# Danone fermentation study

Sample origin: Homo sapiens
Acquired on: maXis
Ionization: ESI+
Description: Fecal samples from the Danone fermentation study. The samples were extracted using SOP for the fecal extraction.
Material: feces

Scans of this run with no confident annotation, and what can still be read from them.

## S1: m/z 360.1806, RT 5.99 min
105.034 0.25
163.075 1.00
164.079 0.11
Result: [M+NH4]+ of C20H22O5; best candidate, uncertain: Di(propylene glycol) dibenzoate, CC(COCC(C)OC(=O)c1ccccc1)OC(=O)c1ccccc1.
Ranked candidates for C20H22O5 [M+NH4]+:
Di(propylene glycol) dibenzoate, CC(COCC(C)OC(=O)c1ccccc1)OC(=O)c1ccccc1 (51%)
2-(2-benzoyloxypropoxy)propyl benzoate, CC(COC(=O)c1ccccc1)OCC(C)OC(=O)c1ccccc1 (14%)
2-(1-benzoyloxypropan-2-yloxy)propyl benzoate, CC(COC(=O)c1ccccc1)OC(C)COC(=O)c1ccccc1 (6%)
3-(3-benzoyloxypropoxy)propyl benzoate, O=C(OCCCOCCCOC(=O)c1ccccc1)c1ccccc1 (4%)
something else (25%)
Fragment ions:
m/z 163.075 C10H11O2+
m/z 105.034 C7H5O+

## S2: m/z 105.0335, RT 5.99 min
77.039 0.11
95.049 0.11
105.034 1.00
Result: The ion is C7H5O+. This scan alone may not settle the call.
Ranked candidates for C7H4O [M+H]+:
bicyclo[3.1.0]hexa-1,3,5-triene-2-carbaldehyde, O=Cc1ccc2cc1-2 (12%)
bicyclo[2.2.1]hepta-1(6),3,5-trien-2-one, O=C1C=C2C=C=C1C2 (6%)
C=C1C=C=C=CC1=O (6%)
bicyclo[3.2.0]hepta-1,4,6-trien-3-one, O=c1cc2ccc-2c1 (3%)
something else (73%)
Fragment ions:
m/z 105.034 C7H5O+ precursor
m/z 77.039 C6H5+ loss of CO

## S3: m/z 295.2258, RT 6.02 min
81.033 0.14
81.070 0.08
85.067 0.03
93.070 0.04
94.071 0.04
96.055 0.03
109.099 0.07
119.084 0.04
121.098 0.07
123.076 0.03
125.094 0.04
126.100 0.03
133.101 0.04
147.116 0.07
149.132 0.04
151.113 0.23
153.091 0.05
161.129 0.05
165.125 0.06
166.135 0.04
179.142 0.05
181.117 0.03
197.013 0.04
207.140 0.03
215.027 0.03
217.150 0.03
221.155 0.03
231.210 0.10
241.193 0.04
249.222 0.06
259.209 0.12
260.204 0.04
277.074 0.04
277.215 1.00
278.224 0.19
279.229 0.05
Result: Likely the lipid FA 18:3;O (C18H30O3, [M+H]+).
Fragment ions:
m/z 278.224 C18H30O2+•
m/z 277.215 C18H29O2+ loss of H2O
m/z 249.222 C17H29O+ loss of CH2O2
m/z 241.193 C18H25+ loss of 3 H2O
m/z 231.210 C17H27+ loss of CH2O2 + H2O
m/z 153.091 C9H13O2+
m/z 147.116 C11H15+
m/z 93.070 C7H9+
m/z 81.070 C6H9+
m/z 81.033 C5H5O+

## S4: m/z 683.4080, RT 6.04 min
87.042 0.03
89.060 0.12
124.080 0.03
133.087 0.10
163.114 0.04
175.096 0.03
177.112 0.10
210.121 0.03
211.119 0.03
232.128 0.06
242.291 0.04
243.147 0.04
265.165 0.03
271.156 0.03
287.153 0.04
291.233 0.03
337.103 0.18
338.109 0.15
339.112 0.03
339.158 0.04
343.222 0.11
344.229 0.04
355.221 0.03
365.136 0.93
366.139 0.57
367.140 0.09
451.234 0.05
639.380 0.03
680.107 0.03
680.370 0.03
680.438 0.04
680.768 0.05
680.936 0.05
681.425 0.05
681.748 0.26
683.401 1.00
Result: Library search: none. Formula: undetermined. Low-mass fragments fit 133.087 C6H13O3+, 89.060 C4H9O2+.

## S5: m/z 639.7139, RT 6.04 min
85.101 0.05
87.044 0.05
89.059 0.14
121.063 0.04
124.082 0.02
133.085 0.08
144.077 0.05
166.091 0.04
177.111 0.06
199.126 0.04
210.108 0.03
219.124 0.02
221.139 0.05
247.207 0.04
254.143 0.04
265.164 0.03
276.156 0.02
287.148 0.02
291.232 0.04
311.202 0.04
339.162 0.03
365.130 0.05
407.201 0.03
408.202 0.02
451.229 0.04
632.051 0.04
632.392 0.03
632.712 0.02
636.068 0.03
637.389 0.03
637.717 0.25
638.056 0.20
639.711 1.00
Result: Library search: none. Formula: undetermined. Low-mass fragments fit 89.059 C4H9O2+, 87.044 C4H7O2+, 85.101 C6H13+. Possible markers: 89.059 (polyethylene glycol unit).

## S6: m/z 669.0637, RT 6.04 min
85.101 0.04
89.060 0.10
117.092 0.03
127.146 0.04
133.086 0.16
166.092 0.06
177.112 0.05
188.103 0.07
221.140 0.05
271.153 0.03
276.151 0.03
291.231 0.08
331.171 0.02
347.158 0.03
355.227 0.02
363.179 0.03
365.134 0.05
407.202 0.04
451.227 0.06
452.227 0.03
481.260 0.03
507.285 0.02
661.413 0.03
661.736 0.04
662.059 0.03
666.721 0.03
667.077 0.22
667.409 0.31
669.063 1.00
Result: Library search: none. Formula: undetermined. Low-mass fragments fit 133.086 C6H13O3+, 117.092 C6H13O2+, 89.060 C4H9O2+, 85.101 C6H13+. Possible markers: 133.086 (polyethylene glycol unit), 89.060 (polyethylene glycol unit).

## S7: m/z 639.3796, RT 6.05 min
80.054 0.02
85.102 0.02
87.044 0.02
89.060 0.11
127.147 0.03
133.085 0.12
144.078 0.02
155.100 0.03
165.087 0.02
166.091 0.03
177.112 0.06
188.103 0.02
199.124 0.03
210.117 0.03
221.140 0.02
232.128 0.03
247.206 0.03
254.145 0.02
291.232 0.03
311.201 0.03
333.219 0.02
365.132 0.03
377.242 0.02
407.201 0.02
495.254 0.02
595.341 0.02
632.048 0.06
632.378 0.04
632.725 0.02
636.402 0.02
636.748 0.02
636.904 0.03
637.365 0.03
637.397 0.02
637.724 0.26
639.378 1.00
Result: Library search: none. Formula: undetermined. Low-mass fragments fit 127.147 C9H19+, 89.060 C4H9O2+, 87.044 C4H7O2+, 85.102 C6H13+. Possible markers: 89.060 (polyethylene glycol unit).

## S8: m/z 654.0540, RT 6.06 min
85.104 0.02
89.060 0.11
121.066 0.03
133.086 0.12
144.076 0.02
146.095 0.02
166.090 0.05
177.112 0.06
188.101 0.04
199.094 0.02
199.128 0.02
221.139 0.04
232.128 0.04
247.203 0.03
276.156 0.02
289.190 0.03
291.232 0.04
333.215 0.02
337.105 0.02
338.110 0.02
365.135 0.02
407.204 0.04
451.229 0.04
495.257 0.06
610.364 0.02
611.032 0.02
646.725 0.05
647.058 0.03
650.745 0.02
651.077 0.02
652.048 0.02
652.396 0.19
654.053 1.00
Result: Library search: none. Formula: undetermined. Low-mass fragments fit 133.086 C6H13O3+, 89.060 C4H9O2+. Possible markers: 133.086 (polyethylene glycol unit), 89.060 (polyethylene glycol unit).

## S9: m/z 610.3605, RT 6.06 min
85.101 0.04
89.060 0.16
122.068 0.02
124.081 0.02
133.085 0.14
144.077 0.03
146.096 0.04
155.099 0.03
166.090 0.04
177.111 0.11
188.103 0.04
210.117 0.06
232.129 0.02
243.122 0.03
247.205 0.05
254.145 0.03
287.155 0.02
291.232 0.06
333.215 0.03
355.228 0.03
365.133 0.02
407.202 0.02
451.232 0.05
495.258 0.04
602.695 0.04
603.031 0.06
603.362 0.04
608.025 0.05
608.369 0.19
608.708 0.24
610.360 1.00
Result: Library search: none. Formula: undetermined. Low-mass fragments fit 146.096 C10H12N+, 89.060 C4H9O2+, 85.101 C6H13+. Possible markers: 89.060 (polyethylene glycol unit).

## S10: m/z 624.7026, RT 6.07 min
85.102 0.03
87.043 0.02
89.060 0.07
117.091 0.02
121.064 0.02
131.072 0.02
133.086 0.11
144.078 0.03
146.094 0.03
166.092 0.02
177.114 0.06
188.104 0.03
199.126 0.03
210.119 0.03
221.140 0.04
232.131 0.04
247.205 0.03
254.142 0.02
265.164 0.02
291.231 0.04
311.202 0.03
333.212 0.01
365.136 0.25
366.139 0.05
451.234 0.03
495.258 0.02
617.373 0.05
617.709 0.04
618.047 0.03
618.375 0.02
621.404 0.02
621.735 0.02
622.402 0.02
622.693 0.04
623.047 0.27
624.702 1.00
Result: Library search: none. Formula: undetermined. Low-mass fragments fit 133.086 C6H13O3+, 117.091 C6H13O2+, 89.060 C4H9O2+, 87.043 C4H7O2+, 85.102 C6H13+. Possible markers: 133.086 (polyethylene glycol unit), 89.060 (polyethylene glycol unit).

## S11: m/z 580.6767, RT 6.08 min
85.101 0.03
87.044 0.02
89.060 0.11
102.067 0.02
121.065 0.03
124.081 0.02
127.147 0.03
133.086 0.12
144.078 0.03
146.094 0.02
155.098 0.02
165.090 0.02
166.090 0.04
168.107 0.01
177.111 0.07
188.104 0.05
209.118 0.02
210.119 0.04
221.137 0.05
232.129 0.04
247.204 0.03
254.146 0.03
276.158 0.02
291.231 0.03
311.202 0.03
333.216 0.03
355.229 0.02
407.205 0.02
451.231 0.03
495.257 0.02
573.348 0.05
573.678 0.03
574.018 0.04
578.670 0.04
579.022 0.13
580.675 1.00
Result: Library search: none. Formula: undetermined. Low-mass fragments fit 133.086 C6H13O3+, 127.147 C9H19+, 121.065 C8H9O+, 89.060 C4H9O2+, 87.044 C4H7O2+, 85.101 C6H13+. Possible markers: 133.086 (polyethylene glycol unit), 89.060 (polyethylene glycol unit).

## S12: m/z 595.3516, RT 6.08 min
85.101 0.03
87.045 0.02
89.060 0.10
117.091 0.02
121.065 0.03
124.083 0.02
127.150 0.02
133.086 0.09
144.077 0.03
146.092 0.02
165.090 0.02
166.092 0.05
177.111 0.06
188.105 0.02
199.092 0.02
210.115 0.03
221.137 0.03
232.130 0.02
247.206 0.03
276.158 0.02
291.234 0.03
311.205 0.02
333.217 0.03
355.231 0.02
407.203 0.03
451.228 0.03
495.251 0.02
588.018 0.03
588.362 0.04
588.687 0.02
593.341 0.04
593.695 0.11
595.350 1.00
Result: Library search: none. Formula: undetermined. Low-mass fragments fit 146.092 C5H12N3O2+, 133.086 C6H13O3+, 117.091 C6H13O2+, 89.060 C4H9O2+, 87.045 C4H7O2+, 85.101 C6H13+. Possible markers: 133.086 (polyethylene glycol unit), 89.060 (polyethylene glycol unit).

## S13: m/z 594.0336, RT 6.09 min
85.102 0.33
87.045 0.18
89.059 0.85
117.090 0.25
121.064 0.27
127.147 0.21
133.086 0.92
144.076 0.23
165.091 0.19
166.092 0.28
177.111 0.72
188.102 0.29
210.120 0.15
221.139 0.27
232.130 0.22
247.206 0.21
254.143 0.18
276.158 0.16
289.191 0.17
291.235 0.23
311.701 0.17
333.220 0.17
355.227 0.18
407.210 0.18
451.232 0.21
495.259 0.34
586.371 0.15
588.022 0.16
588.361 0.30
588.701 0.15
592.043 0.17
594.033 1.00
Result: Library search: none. Formula: undetermined. Low-mass fragments fit 127.147 C9H19+, 89.059 C4H9O2+, 87.045 C4H7O2+, 85.102 C6H13+. Possible markers: 89.059 (polyethylene glycol unit).

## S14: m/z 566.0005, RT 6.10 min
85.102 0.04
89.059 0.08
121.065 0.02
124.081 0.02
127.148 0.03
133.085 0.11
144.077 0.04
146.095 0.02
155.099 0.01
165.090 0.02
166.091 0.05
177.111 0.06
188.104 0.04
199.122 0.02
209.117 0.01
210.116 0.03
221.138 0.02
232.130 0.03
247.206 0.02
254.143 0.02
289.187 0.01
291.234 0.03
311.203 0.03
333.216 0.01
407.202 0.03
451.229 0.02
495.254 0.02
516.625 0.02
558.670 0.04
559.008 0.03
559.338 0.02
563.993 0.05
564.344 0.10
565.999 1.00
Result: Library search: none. Formula: undetermined. Low-mass fragments fit 127.148 C9H19+, 121.065 C8H9O+, 89.059 C4H9O2+, 85.102 C6H13+. Possible markers: 89.059 (polyethylene glycol unit).

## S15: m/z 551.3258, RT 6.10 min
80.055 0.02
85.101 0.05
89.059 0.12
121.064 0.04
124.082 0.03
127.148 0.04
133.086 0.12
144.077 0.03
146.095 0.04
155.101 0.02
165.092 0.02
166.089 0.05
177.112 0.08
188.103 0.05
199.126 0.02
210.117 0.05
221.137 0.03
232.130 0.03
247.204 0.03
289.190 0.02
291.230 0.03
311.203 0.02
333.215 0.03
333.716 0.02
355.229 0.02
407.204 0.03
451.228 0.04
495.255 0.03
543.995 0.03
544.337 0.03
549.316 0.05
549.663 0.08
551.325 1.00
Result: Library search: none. Formula: undetermined. Low-mass fragments fit 146.095 C10H12N+, 127.148 C9H19+, 89.059 C4H9O2+, 85.101 C6H13+. Possible markers: 89.059 (polyethylene glycol unit).
